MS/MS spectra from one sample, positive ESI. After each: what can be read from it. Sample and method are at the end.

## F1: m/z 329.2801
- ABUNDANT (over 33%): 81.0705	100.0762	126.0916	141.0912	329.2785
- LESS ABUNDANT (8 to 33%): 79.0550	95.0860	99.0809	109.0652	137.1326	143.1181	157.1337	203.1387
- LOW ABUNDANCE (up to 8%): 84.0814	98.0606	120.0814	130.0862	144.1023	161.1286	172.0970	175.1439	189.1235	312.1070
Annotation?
Formula candidates: C18H37N2O3+ (score 0.69, explains 86%). The first would be C18H36N2O3 as [M+H]+. Under C18H37N2O3+: fragment formulas: 203.1387 C9H19N2O3+, 189.1235 C8H17N2O3+, 175.1439 C8H19N2O2+, 172.0970 C8H14NO3+, 161.1286 C7H17N2O2+, 157.1337 C8H17N2O+, 144.1023 C7H14NO2+, 143.1181 C7H15N2O+, 141.0912 C8H13O2+, 137.1326 C10H17+, 130.0862 C6H12NO2+, 126.0916 C7H12NO+, 120.0814 C8H10N+, 109.0652 C7H9O+, 100.0762 C5H10NO+, 99.0809 C6H11O+, 98.0606 C5H8NO+, 95.0860 C7H11+, 84.0814 C5H10N+, 81.0705 C6H9+, 79.0550 C6H7+. Retention 0.7 min.

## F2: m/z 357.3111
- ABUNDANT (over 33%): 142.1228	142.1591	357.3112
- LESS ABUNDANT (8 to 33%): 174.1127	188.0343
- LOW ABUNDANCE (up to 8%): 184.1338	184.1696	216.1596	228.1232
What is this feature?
Ion C20H41N2O3+, likely [M+H]+ of C20H40N2O3; structure open. (p = 0.78). Retention 8.2 min.
Peak assignments: 142.1228 = C8H16NO+; 142.1591 = C9H20N+; 174.1127 = C8H16NO3+; 184.1338 = C10H18NO2+; 184.1696 = C11H22NO+; 216.1596 = C11H22NO3+; 357.3112 = C20H41N2O3+ precursor

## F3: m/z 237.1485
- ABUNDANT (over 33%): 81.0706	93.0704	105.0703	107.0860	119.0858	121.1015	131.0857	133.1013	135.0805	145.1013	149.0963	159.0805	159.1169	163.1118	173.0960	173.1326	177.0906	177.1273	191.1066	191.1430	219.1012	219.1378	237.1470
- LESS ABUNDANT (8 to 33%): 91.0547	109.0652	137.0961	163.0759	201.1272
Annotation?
Precursor loses H2O to 219.1378, C2H6O to 191.1066, C2H4O2 to 177.1273, CH2O2 + H2O to 173.1326. Small ions: 173.1326 C13H17+, 163.1118 C11H15O+, 159.1169 C12H15+, 149.0963 C10H13O+, 137.0961 C9H13O+, 135.0805 C9H11O+, 133.1013 C10H13+, 131.0857 C10H11+, 121.1015 C9H13+, 119.0858 C9H11+, 109.0652 C7H9O+, 107.0860 C8H11+, 105.0703 C8H9+, 93.0704 C7H9+, 91.0547 C7H7+, 81.0706 C6H9+. Retention 5.9 min.

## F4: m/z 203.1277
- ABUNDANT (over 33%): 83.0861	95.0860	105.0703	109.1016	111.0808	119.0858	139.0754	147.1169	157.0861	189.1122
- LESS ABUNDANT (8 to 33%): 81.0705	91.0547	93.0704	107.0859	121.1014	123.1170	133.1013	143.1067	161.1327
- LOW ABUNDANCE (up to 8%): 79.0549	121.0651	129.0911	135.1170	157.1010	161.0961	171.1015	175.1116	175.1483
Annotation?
Ion C10H19O4+, likely [M+H]+ of C10H18O4; structure open. Class: Fatty Acyls. (p = 0.89). Retention 8.2 min.
Peak assignments: 79.0549 = C6H7+; 81.0705 = C6H9+; 83.0861 = C6H11+; 91.0547 = C7H7+; 93.0704 = C7H9+; 95.0860 = C7H11+; 105.0703 = C8H9+; 107.0859 = C8H11+; 109.1016 = C8H13+; 111.0808 = C7H11O+; 119.0858 = C9H11+; 121.0651 = C8H9O+; 121.1014 = C9H13+; 123.1170 = C9H15+; 129.0911 = C7H13O2+; 139.0754 = C8H11O2+; 143.1067 = C8H15O2+; 157.0861 = C8H13O3+; 171.1015 = C9H15O3+; 189.1122 = C9H17O4+
Chance of each structure for C10H18O4 [M+H]+: 8-ethoxy-8-oxooctanoic acid, CCOC(=O)CCCCCCC(=O)O 18%; Dimethyl suberate, COC(=O)CCCCCCC(=O)OC 13%; Sebacic acid, O=C(O)CCCCCCCCC(=O)O 9%; COC(=O)CCCCCCCC(=O)O 8%; other 52%

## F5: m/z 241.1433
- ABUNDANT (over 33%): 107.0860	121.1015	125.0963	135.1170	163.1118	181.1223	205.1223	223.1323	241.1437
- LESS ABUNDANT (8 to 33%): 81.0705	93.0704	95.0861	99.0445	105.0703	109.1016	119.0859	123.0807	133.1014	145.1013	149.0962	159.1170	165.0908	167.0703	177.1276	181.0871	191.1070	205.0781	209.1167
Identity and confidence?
Precursor loses H2O to 223.1323, 2 H2O to 205.1223, C2H4O2 to 181.1223, CH2O2 + H2O to 177.1276. Small ions: 163.1118 C11H15O+, 149.0962 C10H13O+, 135.1170 C10H15+, 133.1014 C10H13+, 125.0963 C8H13O+, 123.0807 C8H11O+, 121.1015 C9H13+, 119.0859 C9H11+, 109.1016 C8H13+, 107.0860 C8H11+, 105.0703 C8H9+, 99.0445 C5H7O2+, 95.0861 C7H11+, 93.0704 C7H9+, 81.0705 C6H9+. Retention 8.0 min.

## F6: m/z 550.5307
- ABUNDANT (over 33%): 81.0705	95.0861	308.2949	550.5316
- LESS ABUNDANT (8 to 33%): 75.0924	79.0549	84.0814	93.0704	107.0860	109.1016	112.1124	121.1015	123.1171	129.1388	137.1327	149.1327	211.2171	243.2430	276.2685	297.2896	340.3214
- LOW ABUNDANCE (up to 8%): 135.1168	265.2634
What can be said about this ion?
Formula candidates: C34H68N3O2+ (score 0.33, explains 83%). Small ions: 149.1327 C11H17+, 137.1327 C10H17+, 135.1168 C10H15+, 129.1388 C7H17N2+, 123.1171 C9H15+, 121.1015 C9H13+, 112.1124 C7H14N+, 109.1016 C8H13+, 107.0860 C8H11+, 95.0861 C7H11+, 93.0704 C7H9+, 84.0814 C5H10N+, 81.0705 C6H9+, 79.0549 C6H7+. Retention 6.8 min.

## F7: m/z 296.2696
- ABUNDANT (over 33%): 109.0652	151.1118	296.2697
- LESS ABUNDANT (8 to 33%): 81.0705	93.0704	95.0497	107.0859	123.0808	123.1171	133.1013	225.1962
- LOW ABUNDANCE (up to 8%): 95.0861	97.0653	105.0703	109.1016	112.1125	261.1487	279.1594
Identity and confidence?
Small ions: 151.1118 C10H15O+, 123.1171 C9H15+, 123.0808 C8H11O+, 109.1016 C8H13+, 109.0652 C7H9O+, 107.0859 C8H11+, 95.0497 C6H7O+, 93.0704 C7H9+, 81.0705 C6H9+. Retention 7.3 min.

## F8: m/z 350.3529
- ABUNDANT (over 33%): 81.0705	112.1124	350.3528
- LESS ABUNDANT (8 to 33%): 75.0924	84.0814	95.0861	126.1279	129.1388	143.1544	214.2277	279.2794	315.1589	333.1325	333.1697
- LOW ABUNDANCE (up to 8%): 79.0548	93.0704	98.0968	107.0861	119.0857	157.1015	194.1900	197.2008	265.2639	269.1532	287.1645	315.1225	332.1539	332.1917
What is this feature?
Tentatively CC(C)=CCCC(C)=CCCC(C)=CCNCCCNCCCCN or a related isomer (C22H43N3, [M+H]+). (p = 0.50). Retention 6.7 min.
Peak assignments: 75.0924 = C3H11N2+; 79.0548 = C6H7+; 81.0705 = C6H9+; 84.0814 = C5H10N+; 93.0704 = C7H9+; 95.0861 = C7H11+; 98.0968 = C6H12N+; 107.0861 = C8H11+; 112.1124 = C7H14N+; 119.0857 = C9H11+; 126.1279 = C8H16N+; 129.1388 = C7H17N2+; 143.1544 = C8H19N2+; 157.1015 = C12H13+; 194.1900 = C13H24N+; 214.2277 = C12H28N3+; 265.2639 = C17H33N2+; 279.2794 = C18H35N2+; 350.3528 = C22H44N3+ precursor

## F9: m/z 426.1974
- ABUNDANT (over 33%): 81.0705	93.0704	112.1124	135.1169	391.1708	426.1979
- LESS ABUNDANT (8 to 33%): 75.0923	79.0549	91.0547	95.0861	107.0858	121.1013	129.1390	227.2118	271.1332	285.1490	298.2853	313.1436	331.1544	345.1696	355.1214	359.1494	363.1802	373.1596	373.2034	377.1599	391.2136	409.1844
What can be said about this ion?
Small ions: 135.1169 C10H15+, 129.1390 C7H17N2+, 121.1013 C9H13+, 112.1124 C7H14N+, 107.0858 C8H11+, 95.0861 C7H11+, 93.0704 C7H9+, 91.0547 C7H7+, 81.0705 C6H9+, 79.0549 C6H7+, 75.0923 C3H11N2+. Retention 7.7 min.

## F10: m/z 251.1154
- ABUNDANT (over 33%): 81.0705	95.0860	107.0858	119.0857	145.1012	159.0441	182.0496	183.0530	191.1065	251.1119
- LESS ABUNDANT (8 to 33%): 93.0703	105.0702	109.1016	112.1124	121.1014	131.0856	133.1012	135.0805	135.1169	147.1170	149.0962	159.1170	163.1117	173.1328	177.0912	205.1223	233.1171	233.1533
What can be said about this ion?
Ion formula probably C11H16N5S+. The selected precursor is its M+1 isotope peak. Retention 7.2 min.

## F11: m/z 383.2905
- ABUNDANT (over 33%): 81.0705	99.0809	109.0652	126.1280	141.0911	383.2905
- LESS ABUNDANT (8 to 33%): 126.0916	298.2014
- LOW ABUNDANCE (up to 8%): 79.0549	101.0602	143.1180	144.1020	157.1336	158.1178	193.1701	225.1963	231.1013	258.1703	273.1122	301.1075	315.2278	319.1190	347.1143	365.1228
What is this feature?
Ion formula probably C21H39N2O4+. (p = 0.83). Retention 3.9 min.
Peak assignments: 79.0549 = C6H7+; 81.0705 = C6H9+; 99.0809 = C6H11O+; 101.0602 = C5H9O2+; 109.0652 = C7H9O+; 126.0916 = C7H12NO+; 126.1280 = C8H16N+; 141.0911 = C8H13O2+; 143.1180 = C7H15N2O+; 144.1020 = C7H14NO2+; 157.1336 = C8H17N2O+; 158.1178 = C8H16NO2+; 193.1701 = C12H21N2+; 225.1963 = C13H25N2O+; 258.1703 = C13H24NO4+; 298.2014 = C16H28NO4+; 315.2278 = C16H31N2O4+; 383.2905 = C21H39N2O4+ precursor

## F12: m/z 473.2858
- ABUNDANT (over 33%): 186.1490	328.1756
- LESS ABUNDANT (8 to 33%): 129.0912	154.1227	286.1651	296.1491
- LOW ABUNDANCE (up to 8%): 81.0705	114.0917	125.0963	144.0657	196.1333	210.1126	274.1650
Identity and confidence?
Formula candidates: C23H41N2O8+ (score 0.65, explains 91%). Under C23H41N2O8+: main product ions: 328.1756 C16H26NO6+, 286.1651 C14H24NO5+, 274.1650 C13H24NO5+, 210.1126 C11H16NO3+, 196.1333 C11H18NO2+, 186.1490 C10H20NO2+, 154.1227 C9H16NO+, 144.0657 C6H10NO3+, 129.0912 C7H13O2+, 125.0963 C8H13O+, 114.0917 C6H12NO+, 81.0705 C6H9+. Retention 8.3 min.

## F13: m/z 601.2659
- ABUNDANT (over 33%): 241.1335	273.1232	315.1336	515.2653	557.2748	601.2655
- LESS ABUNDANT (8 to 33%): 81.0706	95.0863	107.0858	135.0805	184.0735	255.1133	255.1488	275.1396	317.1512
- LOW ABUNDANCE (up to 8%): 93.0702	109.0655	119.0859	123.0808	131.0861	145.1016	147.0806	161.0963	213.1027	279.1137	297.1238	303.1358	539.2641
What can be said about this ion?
Ion C33H37N4O7+, likely [M+H]+ of C33H36N4O7; structure open. Retention 8.2 min.

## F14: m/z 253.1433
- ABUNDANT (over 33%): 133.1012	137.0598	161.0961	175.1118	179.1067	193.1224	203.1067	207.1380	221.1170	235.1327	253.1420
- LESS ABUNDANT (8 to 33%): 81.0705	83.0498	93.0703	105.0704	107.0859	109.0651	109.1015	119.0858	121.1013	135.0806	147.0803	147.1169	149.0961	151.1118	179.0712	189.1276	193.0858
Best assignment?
Ion C14H21O4+, likely [M+H]+ of C14H20O4; structure open. (p = 0.81). Retention 7.5 min.
Peak assignments: 81.0705 = C6H9+; 83.0498 = C5H7O+; 93.0703 = C7H9+; 105.0704 = C8H9+; 107.0859 = C8H11+; 109.0651 = C7H9O+; 109.1015 = C8H13+; 119.0858 = C9H11+; 121.1013 = C9H13+; 133.1012 = C10H13+; 135.0806 = C9H11O+; 137.0598 = C8H9O2+; 147.0803 = C10H11O+; 147.1169 = C11H15+; 149.0961 = C10H13O+; 151.1118 = C10H15O+; 161.0961 = C11H13O+; 175.1118 = C12H15O+; 179.0712 = C10H11O3+; 179.1067 = C11H15O2+; 189.1276 = C13H17O+; 193.0858 = C11H13O3+; 193.1224 = C12H17O2+; 203.1067 = C13H15O2+; 207.1380 = C13H19O2+; 221.1170 = C13H17O3+; 235.1327 = C14H19O3+; 253.1420 = C14H21O4+ precursor

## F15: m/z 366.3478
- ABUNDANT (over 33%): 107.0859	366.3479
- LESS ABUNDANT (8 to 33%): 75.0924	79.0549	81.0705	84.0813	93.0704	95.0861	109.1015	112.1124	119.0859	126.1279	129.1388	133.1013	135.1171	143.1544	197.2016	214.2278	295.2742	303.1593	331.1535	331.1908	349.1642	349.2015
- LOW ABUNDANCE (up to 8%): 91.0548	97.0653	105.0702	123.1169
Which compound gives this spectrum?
Formula candidates: C22H44N3O+ (score 0.42, explains 66%). Small ions: 143.1544 C8H19N2+, 135.1171 C10H15+, 133.1013 C10H13+, 129.1388 C7H17N2+, 126.1279 C8H16N+, 123.1169 C9H15+, 119.0859 C9H11+, 112.1124 C7H14N+, 109.1015 C8H13+, 107.0859 C8H11+, 105.0702 C8H9+, 97.0653 C6H9O+, 95.0861 C7H11+, 93.0704 C7H9+, 91.0548 C7H7+, 84.0813 C5H10N+, 81.0705 C6H9+, 79.0549 C6H7+, 75.0924 C3H11N2+. Retention 7.8 min.

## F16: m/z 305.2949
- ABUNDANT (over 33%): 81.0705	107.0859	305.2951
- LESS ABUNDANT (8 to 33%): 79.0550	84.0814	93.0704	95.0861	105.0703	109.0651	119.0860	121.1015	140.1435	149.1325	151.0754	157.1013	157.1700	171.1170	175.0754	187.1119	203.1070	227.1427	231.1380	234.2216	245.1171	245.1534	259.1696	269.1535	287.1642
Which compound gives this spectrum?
Formula candidates: C20H37N2+ (score 0.58, explains 51%). The first would be C20H36N2 as [M+H]+. Under C20H37N2+: main product ions: 234.2216 C16H28N+, 157.1700 C9H21N2+, 157.1013 C12H13+, 149.1325 C11H17+, 140.1435 C9H18N+, 121.1015 C9H13+, 119.0860 C9H11+, 107.0859 C8H11+, 105.0703 C8H9+, 95.0861 C7H11+, 93.0704 C7H9+, 84.0814 C5H10N+, 81.0705 C6H9+, 79.0550 C6H7+. Retention 8.0 min.

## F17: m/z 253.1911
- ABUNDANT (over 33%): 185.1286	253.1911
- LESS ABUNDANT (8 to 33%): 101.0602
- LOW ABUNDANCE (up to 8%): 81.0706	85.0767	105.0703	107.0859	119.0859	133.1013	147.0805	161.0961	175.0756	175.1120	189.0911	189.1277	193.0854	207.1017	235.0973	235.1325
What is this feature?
Ion formula probably C14H25N2O2+. This ion alone may not settle the call. (p = 0.67). Retention 4.7 min.
Peak assignments: 81.0706 = C6H9+; 85.0767 = C4H9N2+; 101.0602 = C5H9O2+; 105.0703 = C8H9+; 107.0859 = C8H11+; 119.0859 = C9H11+; 133.1013 = C10H13+; 161.0961 = C11H13O+; 175.1120 = C12H15O+; 185.1286 = C9H17N2O2+; 189.1277 = C13H17O+; 253.1911 = C14H25N2O2+ precursor

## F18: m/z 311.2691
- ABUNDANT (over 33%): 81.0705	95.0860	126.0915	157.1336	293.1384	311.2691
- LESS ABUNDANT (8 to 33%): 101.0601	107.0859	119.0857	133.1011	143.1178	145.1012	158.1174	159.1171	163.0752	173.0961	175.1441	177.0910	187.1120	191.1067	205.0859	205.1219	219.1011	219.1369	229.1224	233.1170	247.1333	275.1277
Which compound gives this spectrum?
Formula candidates: C18H35N2O2+ (score 0.49, explains 57%). Small ions: 157.1336 C8H17N2O+, 133.1011 C10H13+, 126.0915 C7H12NO+, 119.0857 C9H11+, 107.0859 C8H11+, 101.0601 C5H9O2+, 95.0860 C7H11+, 81.0705 C6H9+. Retention 5.1 min.

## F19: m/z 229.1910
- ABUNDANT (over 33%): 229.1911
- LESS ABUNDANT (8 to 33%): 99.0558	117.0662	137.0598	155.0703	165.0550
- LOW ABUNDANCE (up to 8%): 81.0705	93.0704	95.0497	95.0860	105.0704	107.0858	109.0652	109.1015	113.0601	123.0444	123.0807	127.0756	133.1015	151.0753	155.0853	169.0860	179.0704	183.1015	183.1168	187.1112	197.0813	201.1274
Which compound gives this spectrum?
Ion C12H25N2O2+, likely [M+H]+ of C12H24N2O2; structure open. A better scan would help confirm this. (p = 0.72). Retention 5.8 min.
Peak assignments: 81.0705 = C6H9+; 93.0704 = C7H9+; 95.0497 = C6H7O+; 95.0860 = C7H11+; 99.0558 = C4H7N2O+; 105.0704 = C8H9+; 107.0858 = C8H11+; 109.0652 = C7H9O+; 109.1015 = C8H13+; 113.0601 = C6H9O2+; 117.0662 = C4H9N2O2+; 123.0444 = C7H7O2+; 123.0807 = C8H11O+; 127.0756 = C7H11O2+; 133.1015 = C10H13+; 229.1911 = C12H25N2O2+ precursor

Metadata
Source given for the study: environmental samples
Instrument: Q Exactive
Preparation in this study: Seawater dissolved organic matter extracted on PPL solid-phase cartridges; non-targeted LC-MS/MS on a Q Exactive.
Extract: PPL solid-phase extraction
Material: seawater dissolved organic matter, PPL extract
Setting: California Current Ecosystem, summer 2019
Data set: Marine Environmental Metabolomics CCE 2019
